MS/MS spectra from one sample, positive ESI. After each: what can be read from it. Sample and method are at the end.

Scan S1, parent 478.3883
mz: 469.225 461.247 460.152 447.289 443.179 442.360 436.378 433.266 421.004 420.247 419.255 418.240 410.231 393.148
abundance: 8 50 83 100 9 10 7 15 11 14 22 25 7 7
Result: Tentative composition C29H52NO4+. A better scan would help confirm this. Some main peaks are unassigned, so the spectrum may be mixed. Retention 30.2 min.

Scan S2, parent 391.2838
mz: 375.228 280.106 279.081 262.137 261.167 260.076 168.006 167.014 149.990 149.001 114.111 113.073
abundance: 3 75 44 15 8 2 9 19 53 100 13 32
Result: Ion formula C24H39O4+; adduct and structure open. A better scan would help confirm this. Some main peaks are unassigned, so the spectrum may be mixed. Retention 30.3 min.

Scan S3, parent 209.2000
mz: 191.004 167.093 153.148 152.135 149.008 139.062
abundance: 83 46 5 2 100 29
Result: Likely siloxane background ion. A better scan would help confirm this. (p = 0.80). Retention 30.1 min.

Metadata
Organism: Homo sapiens
Instrument: LTQ Velos ETD
Preparation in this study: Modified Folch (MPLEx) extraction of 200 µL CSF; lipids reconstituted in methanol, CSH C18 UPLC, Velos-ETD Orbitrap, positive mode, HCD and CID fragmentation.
Clinical group: reference population (no known metabolic disease)
Method: lipidomics LC-MS/MS positive mode
Material: cerebrospinal fluid
Study: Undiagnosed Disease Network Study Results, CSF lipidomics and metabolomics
